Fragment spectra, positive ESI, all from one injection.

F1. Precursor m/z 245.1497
(132.066 100%) "C5H10NO3+"
(86.097 54%) "C5H12N+"
(126.022 21%)
(140.107 19%) "C8H14NO+"
(84.081 14%) "C5H10N+"
(245.150 11%) "precursor"
(86.060 9%) "C4H8NO+"
(91.054 9%) "C7H7+"
(85.029 3%)
Identity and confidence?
Tentatively CC(C)CC(N)C(=O)N1CC(O)CC1C(=O)O or a related isomer (C11H20N2O4, [M+H]+). Class: Carboxylic acids and derivatives. (p = 0.68). Retention time: 0.9 min.
Possible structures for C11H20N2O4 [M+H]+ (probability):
- CC(C)CC(N)C(=O)N1CC(O)CC1C(=O)O: 0.68
- isoleucyl-hydroxyproline, CCC(C)C(N)C(=O)N1CC(O)CC1C(=O)O: 0.13
- something else: 0.19

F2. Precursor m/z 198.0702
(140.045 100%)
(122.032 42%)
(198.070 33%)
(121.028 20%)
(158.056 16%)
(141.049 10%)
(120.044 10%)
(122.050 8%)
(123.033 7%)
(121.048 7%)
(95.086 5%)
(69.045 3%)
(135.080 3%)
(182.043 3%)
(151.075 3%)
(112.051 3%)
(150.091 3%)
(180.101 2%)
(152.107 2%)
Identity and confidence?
C7H9N4O3+; most likely C7H8N4O3 as [M+H]+. No structure assigned. Class: Imidazopyrimidines. What was isolated is the M+1 isotope of that ion. (p = 0.92). Retention time: 0.9 min.

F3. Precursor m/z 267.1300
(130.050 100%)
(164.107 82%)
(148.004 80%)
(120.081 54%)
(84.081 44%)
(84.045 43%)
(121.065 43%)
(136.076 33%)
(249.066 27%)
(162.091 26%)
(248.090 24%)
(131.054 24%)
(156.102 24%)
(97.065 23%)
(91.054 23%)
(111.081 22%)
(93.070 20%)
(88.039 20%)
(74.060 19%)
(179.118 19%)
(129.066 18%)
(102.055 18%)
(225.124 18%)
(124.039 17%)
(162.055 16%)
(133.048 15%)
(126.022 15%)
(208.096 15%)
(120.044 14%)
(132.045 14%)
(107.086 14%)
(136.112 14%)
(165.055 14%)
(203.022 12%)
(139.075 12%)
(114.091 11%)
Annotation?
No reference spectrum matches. Formula: undetermined. Low-mass fragments fit 136.112 C9H14N+, 130.050 C5H8NO3+, 129.066 C5H9N2O2+, 111.081 C7H11O+, 107.086 C8H11+, 102.055 C4H8NO2+, 97.065 C6H9O+, 93.070 C7H9+, 88.039 C3H6NO2+, 84.081 C5H10N+, 84.045 C4H6NO+, 74.060 C3H8NO+. Retention time: 0.9 min.

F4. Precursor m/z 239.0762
(91.054 100%) "C7H7+"
(109.065 81%) "C7H9O+"
(173.063 74%)
(197.067 48%)
(239.077 40%) "precursor"
(157.068 37%)
(221.066 21%) "C8H13O7+ (H2O lost)"
(110.993 14%) "CH3O6+"
(83.049 14%) "C5H7O+"
(67.055 14%) "C5H7+"
(81.070 13%) "C6H9+"
(93.070 13%) "C7H9+"
(139.058 11%)
(113.042 9%)
(193.101 9%)
(140.046 9%)
(115.058 8%)
(89.060 7%) "C4H9O2+"
(111.081 6%)
(198.070 6%)
(157.050 6%) "C7H9O4+ (CH6O4 lost)"
(220.097 6%)
(61.011 6%)
(92.062 5%)
(185.044 4%) "C8H9O5+ (3 H2O lost)"
(162.055 4%)
(95.086 4%)
(79.054 4%)
(157.013 3%)
(129.018 3%)
(194.081 3%)
(139.003 3%)
(192.101 3%)
(123.080 3%)
(91.021 3%)
(137.096 3%)
What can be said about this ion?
Best ion formula, uncertain: C8H15O8+. This ion alone may not settle the call. (p = 0.75). Retention time: 0.9 min.

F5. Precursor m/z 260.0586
(138.091 100%) "C8H12NO+"
(121.065 85%) "C8H9O+"
(180.102 54%) "C10H14NO2+ (*Oc1ccc(CCNC(C)=O)cc1)"
(218.048 26%) "C8H12NO4S+ (C2H2O lost)"
(260.059 17%) "precursor"
(201.022 12%) "C8H9O4S+ (*CCc1ccc(OS(=O)(=O)O)cc1)"
(86.097 8%)
(132.102 6%)
(85.029 5%) "C4H5O2+"
(163.075 4%)
(84.045 4%)
(130.050 3%)
(139.095 3%)
(98.060 3%)
(122.068 3%)
(162.055 3%)
(181.105 3%)
Annotation?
[M+H]+ of C10H13NO5S, probably [4-(2-acetamidoethyl)phenyl] hydrogen sulfate, CC(=O)NCCc1ccc(OS(=O)(=O)O)cc1. Class: Organic sulfuric acids and derivatives. (p = 0.74). Retention time: 0.9 min.
Possible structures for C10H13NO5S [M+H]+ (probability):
- [4-(2-acetamidoethyl)phenyl] hydrogen sulfate, CC(=O)NCCc1ccc(OS(=O)(=O)O)cc1: 0.74
- something else: 0.26

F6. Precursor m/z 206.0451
(178.050 100%) "C9H8NO3+ (CO lost)"
(206.045 96%) "precursor"
(129.055 24%)
(188.071 8%)
(131.049 7%) "C9H7O+ (CHNO3 lost)"
(146.060 6%)
(123.080 6%)
(95.086 5%)
(189.075 4%)
(111.044 4%)
(132.044 4%)
(179.054 4%)
(81.070 3%)
(171.065 3%)
(147.044 3%)
(122.060 2%)
What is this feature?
C10H8NO4+; most likely C10H7NO4 as [M+H]+. No structure assigned. (p = 0.79). Retention time: 0.9 min.
Possible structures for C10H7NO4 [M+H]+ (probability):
- xanthurenic acid, O=C(O)c1cc(O)c2cccc(O)c2n1: 0.21
- (8-hydroxy-4-oxo-1H-quinolin-2-yl) formate, O=COc1cc(=O)c2cccc(O)c2[nH]1: 0.05
- something else: 0.74

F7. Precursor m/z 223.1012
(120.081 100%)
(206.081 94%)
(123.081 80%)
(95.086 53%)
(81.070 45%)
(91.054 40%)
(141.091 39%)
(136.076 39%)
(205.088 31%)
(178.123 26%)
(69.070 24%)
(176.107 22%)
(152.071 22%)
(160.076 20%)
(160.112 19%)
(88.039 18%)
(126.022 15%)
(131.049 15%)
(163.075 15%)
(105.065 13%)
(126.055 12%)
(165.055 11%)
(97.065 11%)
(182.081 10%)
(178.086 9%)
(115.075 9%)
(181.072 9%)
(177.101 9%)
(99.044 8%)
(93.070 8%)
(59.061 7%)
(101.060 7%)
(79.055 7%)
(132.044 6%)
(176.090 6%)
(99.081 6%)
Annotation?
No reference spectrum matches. Formula: undetermined. Low-mass fragments fit 160.112 C11H14N+, 120.081 C8H10N+, 115.075 C6H11O2+, 101.060 C5H9O2+, 99.081 C6H11O+, 95.086 C7H11+, 93.070 C7H9+, 91.054 C7H7+, 81.070 C6H9+, 79.055 C6H7+, 69.070 C5H9+, 59.061 C2H7N2+. Retention time: 0.9 min.

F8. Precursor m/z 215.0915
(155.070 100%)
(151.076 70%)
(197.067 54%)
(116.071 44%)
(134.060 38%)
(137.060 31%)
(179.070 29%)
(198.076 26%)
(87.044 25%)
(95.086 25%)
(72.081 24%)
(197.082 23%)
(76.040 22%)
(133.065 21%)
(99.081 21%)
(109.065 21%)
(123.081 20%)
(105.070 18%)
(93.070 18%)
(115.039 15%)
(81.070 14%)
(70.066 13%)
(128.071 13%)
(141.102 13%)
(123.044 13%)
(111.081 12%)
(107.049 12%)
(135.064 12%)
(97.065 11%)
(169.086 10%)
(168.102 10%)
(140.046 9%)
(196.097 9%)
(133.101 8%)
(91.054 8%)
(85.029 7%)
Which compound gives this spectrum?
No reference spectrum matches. Formula: undetermined. Neutral losses: H2O to 197.082, 2 H2O to 179.070, C2H4O2 to 155.070, CH2O2 + H2O to 151.076. Low-mass fragments fit 155.070 C8H11O3+, 140.046 C5H6N3O2+, 123.081 C8H11O+, 115.039 C5H7O3+, 109.065 C7H9O+, 105.070 C8H9+, 99.081 C6H11O+, 97.065 C6H9O+, 95.086 C7H11+, 93.070 C7H9+, 91.054 C7H7+, 87.044 C4H7O2+, 85.029 C4H5O2+, 81.070 C6H9+, 76.040 C2H6NO2+, 72.081 C4H10N+, 70.066 C4H8N+. Retention time: 0.9 min.

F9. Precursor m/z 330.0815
(134.060 100%) "C8H8NO+"
(136.039 74%) "C7H6NO2+"
(154.050 58%) "C7H8NO3+"
(197.067 41%)
(106.050 21%) "C3H8NO3+"
(85.029 17%) "C4H5O2+"
(86.097 12%) "C5H12N+"
(197.129 12%)
(141.018 11%) "C6H5O4+"
(113.023 7%) "C5H5O3+"
(60.045 7%) "C2H6NO+"
(131.034 6%) "C5H7O4+"
(73.029 5%) "C3H5O2+"
(155.069 5%)
(159.029 4%) "C6H7O5+"
(84.045 4%) "C4H6NO+"
(153.055 4%)
(116.071 4%)
(241.100 3%)
(132.045 3%)
(106.065 3%)
(196.069 3%)
(71.013 3%)
(330.082 3%) "precursor"
(135.064 3%)
(154.085 3%)
(88.040 3%)
(140.046 2%)
(203.023 2%)
(214.050 2%)
(294.060 2%)
(225.124 2%)
(97.029 2%)
(195.065 2%)
(70.065 2%)
(312.155 2%)
Which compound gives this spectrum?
Best ion formula, uncertain: C13H16NO9+. (p = 0.74). Retention time: 0.9 min.

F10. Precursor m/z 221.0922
(175.087 100%) "C10H11N2O+ (CH2O2 lost)"
(158.060 33%) "C10H8NO+ (CH5NO2 lost)"
(139.003 31%)
(157.013 30%)
(157.050 25%)
(129.018 24%)
(221.092 21%) "precursor"
(176.107 20%)
(130.065 17%) "C9H8N+ (C2H5NO3 lost)"
(185.045 10%)
(204.066 9%) "C11H10NO3+ (NH3 lost)"
(157.076 8%) "C10H9N2+ (CH2O2 + H2O lost)"
(132.045 7%) "C8H6NO+ (C3H7NO2 lost)"
(133.050 7%)
(105.034 6%) "C7H5O+"
(111.008 6%) "C5H3O3+"
(93.070 5%) "C7H9+"
(176.090 4%)
(146.060 4%) "C9H8NO+ (C2H5NO2 lost)"
(91.054 4%) "C7H7+"
(107.086 4%) "C8H11+"
(162.055 4%)
(101.060 4%)
(90.055 4%)
(152.071 4%)
(158.096 3%)
(126.055 3%)
(181.072 3%)
(149.096 3%)
(121.065 3%)
(121.101 3%)
(167.107 3%)
(111.044 3%)
(105.018 3%)
(68.998 3%)
(129.054 3%)
Annotation?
C11H13N2O3+; most likely C11H12N2O3 as [M+H]+. No structure assigned. Class: Carboxylic acids and derivatives. (p = 0.80). Retention time: 0.9 min.
Possible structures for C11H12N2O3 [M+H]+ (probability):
- 2-hydroxy-tryptophan, NC(Cc1c(O)[nH]c2ccccc12)C(=O)O: 0.15
- Oxindolylalanine, NC(CC1C(=O)Nc2ccccc21)C(=O)O: 0.07
- something else: 0.78

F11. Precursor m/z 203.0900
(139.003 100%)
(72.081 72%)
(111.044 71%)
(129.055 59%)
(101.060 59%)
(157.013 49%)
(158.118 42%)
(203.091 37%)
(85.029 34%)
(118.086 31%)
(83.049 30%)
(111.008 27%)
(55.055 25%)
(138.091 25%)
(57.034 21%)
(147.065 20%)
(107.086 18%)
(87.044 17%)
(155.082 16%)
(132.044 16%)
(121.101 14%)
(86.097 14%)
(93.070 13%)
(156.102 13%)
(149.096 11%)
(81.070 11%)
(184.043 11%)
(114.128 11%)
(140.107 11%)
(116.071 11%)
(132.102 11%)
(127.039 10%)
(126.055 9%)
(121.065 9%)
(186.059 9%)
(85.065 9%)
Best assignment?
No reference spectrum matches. Formula: undetermined. Low-mass fragments fit 149.096 C10H13O+, 126.055 C6H8NO2+, 101.060 C5H9O2+, 93.070 C7H9+, 87.044 C4H7O2+, 85.065 C5H9O+, 85.029 C4H5O2+, 83.049 C5H7O+, 81.070 C6H9+, 72.081 C4H10N+, 57.034 C3H5O+, 55.055 C4H7+. Retention time: 0.9 min.

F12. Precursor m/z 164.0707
(164.071 100%) "precursor"
(122.027 14%)
(147.044 12%) "C9H7O2+ (NH3 lost)"
(146.060 7%) "C9H8NO+ (H2O lost)"
(76.022 6%)
(136.076 6%) "C8H10NO+ (CO lost)"
(119.049 6%) "C8H7O+ (CH3NO lost)"
(91.054 4%) "C7H7+ (C2H3NO2 lost)"
(149.047 4%)
(132.044 3%) "C8H6NO+ (CH4O lost)"
(118.065 3%) "C8H8N+ (CH2O2 lost)"
(119.086 3%)
(95.049 3%) "C6H7O+ (C3H3NO lost)"
(137.096 2%)
(105.001 2%)
(122.060 2%) "C7H8NO+ (C2H2O lost)"
(121.028 2%) "C7H5O2+ (C2H5N lost)"
(93.070 2%) "C7H9+ (C2HNO2 lost)"
(147.080 2%)
(123.044 2%) "C7H7O2+ (C2H3N lost)"
(135.080 1%)
(105.070 1%) "C8H9+ (CHNO2 lost)"
(137.060 1%) "C8H9O2+ (HCN lost)"
(118.032 1%)
(79.054 1%) "C6H7+ (C3H3NO2 lost)"
(105.034 1%) "C7H5O+ (C2H5NO lost)"
(106.037 1%)
(135.055 1%)
(117.070 1%)
(120.081 1%) "C8H10N+ (CO2 lost)"
(107.049 1%) "C7H7O+ (C2H3NO lost)"
(81.070 1%) "C6H9+ (C3HNO2 lost)"
(61.011 1%)
(58.996 1%)
(121.065 1%) "C8H9O+ (HNCO lost)"
(123.080 1%)
Which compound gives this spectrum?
Composition C9H10NO2+; not identified further. (p = 0.98). Retention time: 1.0 min.

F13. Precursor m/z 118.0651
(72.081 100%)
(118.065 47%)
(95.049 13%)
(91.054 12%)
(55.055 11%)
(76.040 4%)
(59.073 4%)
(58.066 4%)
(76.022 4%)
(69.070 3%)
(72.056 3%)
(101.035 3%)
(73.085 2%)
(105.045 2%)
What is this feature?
Best ion formula, uncertain: C8H8N+. Retention time: 1.0 min.

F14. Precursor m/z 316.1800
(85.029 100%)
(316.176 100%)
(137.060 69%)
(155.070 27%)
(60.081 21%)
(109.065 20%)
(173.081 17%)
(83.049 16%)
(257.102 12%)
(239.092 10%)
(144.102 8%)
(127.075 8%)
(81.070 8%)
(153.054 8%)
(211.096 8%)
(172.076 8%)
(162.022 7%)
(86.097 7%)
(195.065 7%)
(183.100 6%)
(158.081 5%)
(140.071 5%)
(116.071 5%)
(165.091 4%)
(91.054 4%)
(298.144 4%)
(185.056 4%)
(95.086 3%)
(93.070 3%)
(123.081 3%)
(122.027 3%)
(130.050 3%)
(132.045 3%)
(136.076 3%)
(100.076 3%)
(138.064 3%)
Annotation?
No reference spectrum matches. Formula: undetermined. Low-mass fragments fit 144.102 C7H14NO2+, 127.075 C7H11O2+, 109.065 C7H9O+, 86.097 C5H12N+, 85.029 C4H5O2+, 83.049 C5H7O+, 81.070 C6H9+, 60.081 C3H10N+. Retention time: 1.0 min.

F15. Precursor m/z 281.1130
(120.081 100%) "C8H10N+"
(130.050 45%) "C5H8NO3+"
(166.086 39%) "C9H12NO2+"
(235.108 35%) "C12H15N2O3+ (CH2O2 lost)"
(70.029 29%) "C3H4NO+"
(281.114 12%) "precursor"
(74.024 10%) "C2H4NO2+"
(84.045 9%) "C4H6NO+"
(107.049 9%) "C7H7O+"
(129.066 6%) "C5H9N2O2+"
(121.084 5%)
(152.071 5%) "C8H10NO2+"
(194.027 5%)
(147.076 4%) "C5H11N2O3+"
(189.103 4%)
(218.081 4%)
(88.039 3%)
(135.081 3%)
(192.012 3%)
(131.049 3%)
(149.060 3%)
(163.075 3%)
(181.086 2%)
Identity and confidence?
[M+H]+ of C13H16N2O5; best candidate, uncertain: beta-aspartyl-phenylalanine, NC(CC(=O)NC(Cc1ccccc1)C(=O)O)C(=O)O. (p = 0.59). Retention time: 1.0 min.
Possible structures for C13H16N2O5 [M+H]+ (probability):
- beta-aspartyl-phenylalanine, NC(CC(=O)NC(Cc1ccccc1)C(=O)O)C(=O)O: 0.59
- Asp-Phe, NC(CC(=O)O)C(=O)NC(Cc1ccccc1)C(=O)O: 0.05
- something else: 0.36

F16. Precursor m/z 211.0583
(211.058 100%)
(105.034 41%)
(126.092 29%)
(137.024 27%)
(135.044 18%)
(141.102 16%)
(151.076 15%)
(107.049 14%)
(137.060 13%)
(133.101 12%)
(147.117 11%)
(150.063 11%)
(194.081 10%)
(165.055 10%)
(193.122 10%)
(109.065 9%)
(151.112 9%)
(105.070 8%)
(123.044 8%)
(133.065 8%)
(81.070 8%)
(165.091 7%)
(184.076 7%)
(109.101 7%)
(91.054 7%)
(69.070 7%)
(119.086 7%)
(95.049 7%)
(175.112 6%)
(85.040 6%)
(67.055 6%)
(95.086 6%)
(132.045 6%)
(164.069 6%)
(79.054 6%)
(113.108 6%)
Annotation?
Best ion formula, uncertain: C8H12NaO5+. A better scan would help confirm this. Retention time: 1.0 min.

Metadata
Sample origin: Homo sapiens
Instrument: Q Exactive
Preparation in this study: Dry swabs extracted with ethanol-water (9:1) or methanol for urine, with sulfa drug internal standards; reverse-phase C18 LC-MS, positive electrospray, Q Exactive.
Run details: method: C18 positive ESI, Q Exactive; extract: methanol; clinical group: healthy; material: urine
Data set: Amerindians UrbanizationGradient
Repository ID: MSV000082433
